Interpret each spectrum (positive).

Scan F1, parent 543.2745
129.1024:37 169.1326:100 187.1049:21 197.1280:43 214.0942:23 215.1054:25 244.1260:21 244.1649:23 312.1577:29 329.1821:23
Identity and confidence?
C23H39N6O9+; most likely C23H38N6O9 as [M+H]+. No structure assigned. Likely class: Polypeptides. A better scan would help confirm this. (p = 0.90). Eluted at 144 s.
Peaks:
  312.1577 C16H24O6+•
  244.1649 C11H22N3O3+
  244.1260 C5H18N5O6+
  214.0942 C7H12N5O3+
  197.1280 C10H17N2O2+
  169.1326 C9H17N2O+
  129.1024 C6H13N2O+

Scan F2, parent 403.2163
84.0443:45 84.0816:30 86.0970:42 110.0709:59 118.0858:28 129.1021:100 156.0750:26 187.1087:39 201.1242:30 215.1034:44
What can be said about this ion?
Low-mass fragments fit 129.1021 C6H13N2O+, 118.0858 C5H12NO2+, 110.0709 C5H8N3+, 86.0970 C5H12N+, 84.0443 C4H6NO+. Eluted at 144 s.

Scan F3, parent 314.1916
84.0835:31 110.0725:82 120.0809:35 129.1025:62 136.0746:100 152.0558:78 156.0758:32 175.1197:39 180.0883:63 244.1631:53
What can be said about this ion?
Low-mass fragments fit 129.1025 C6H13N2O+, 120.0809 C8H10N+. Eluted at 140 s.

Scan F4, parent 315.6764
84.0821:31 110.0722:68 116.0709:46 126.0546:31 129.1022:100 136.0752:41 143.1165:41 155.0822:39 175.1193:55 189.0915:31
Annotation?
Unknown. Eluted at 146 s.

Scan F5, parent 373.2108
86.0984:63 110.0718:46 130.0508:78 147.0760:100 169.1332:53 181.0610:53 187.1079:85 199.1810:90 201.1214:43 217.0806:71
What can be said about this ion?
Possibly a dimer of the ion at 187.1079. Low-mass fragments fit 147.0760 C5H11N2O3+. Eluted at 145 s.

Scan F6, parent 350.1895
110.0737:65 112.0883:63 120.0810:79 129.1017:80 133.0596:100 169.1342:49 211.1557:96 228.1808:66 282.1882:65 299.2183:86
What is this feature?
Low-mass fragments fit 169.1342 C9H17N2O+, 120.0810 C8H10N+. Eluted at 144 s.

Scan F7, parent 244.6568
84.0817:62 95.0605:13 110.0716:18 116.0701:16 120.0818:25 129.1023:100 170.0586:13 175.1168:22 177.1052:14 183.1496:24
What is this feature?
Not annotated. Eluted at 140 s.

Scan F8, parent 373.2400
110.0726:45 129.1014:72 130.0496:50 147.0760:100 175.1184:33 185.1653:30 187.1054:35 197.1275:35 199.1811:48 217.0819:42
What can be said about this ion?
Low-mass fragments fit 147.0760 C5H11N2O3+, 130.0496 C5H8NO3+. Eluted at 146 s.

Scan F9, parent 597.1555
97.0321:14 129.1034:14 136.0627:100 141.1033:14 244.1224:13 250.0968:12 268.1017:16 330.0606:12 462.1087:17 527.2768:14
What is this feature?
Tentatively Nc1ncnc2c1ncn2C1OC(COP(=O)(O)OC2C(CO)OC(n3cnc4c(N)ncnc43)C2O)C(O)C1O or a related isomer (C20H25N10O10P, [M+H]+). Likely class: Purine nucleotides. (p = 0.50). Eluted at 140 s.
Ranked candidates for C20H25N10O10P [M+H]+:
  0.23 Nc1ncnc2c1ncn2C1OC(COP(=O)(O)OC2C(CO)OC(n3cnc4c(N)ncnc43)C2O)C(O)C1O
  0.20 Nc1ncnc2c1ncn2C1OC(COP(=O)(O)OC2C(O)C(CO)OC2n2cnc3c(N)ncnc32)C(O)C1O
  0.04 Nc1ncnc2c1ncn2C1OC(COP(=O)(O)OCC2OC(n3cnc4c(N)ncnc43)C(O)C2O)C(O)C1O
  0.53 other

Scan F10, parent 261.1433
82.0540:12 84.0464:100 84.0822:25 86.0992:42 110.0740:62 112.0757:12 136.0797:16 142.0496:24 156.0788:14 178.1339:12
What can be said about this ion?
Ion formula C11H21N2O5+; adduct and structure open. A better scan would help confirm this. Eluted at 140 s.

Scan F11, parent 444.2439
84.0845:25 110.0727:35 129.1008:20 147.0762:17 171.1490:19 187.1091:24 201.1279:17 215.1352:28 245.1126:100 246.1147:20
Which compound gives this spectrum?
Low-mass fragments fit 147.0762 C5H11N2O3+. Eluted at 144 s.

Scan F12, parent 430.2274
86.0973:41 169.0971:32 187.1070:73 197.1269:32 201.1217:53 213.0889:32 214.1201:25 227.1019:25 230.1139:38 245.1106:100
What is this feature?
Low-mass fragments fit 169.0971 C8H13N2O2+. Eluted at 139 s.

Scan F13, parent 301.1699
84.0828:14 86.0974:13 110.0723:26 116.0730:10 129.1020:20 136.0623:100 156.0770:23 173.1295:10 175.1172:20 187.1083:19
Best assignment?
Tentatively IU1, Cc1cc(C(=O)CN2CCCC2)c(C)n1-c1ccc(F)cc1 (C18H21FN2O, [M+H]+). (p = 0.61). Eluted at 140 s.
Peaks:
  136.0623 C7H8N2O+•
  129.1020 C6H13N2O+
  86.0974 C5H12N+
Ranked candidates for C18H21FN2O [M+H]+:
  0.61 IU1, Cc1cc(C(=O)CN2CCCC2)c(C)n1-c1ccc(F)cc1
  0.39 other

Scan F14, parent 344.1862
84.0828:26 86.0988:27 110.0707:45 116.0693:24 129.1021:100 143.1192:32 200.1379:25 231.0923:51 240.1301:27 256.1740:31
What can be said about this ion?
Low-mass fragments fit 110.0707 C5H8N3+. Eluted at 142 s.

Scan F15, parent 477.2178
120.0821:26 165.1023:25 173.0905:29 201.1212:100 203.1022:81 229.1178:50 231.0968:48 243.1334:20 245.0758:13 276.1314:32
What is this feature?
Low-mass fragments fit 165.1023 C9H13N2O+. Eluted at 146 s.

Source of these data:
Source: Mus musculus
Acquired on: maXis 4G
Sample: treatment: glycocholic acid gavage; extract: methanol-water (7:3); material: duodenum
Title: Bile acids gavage experiment
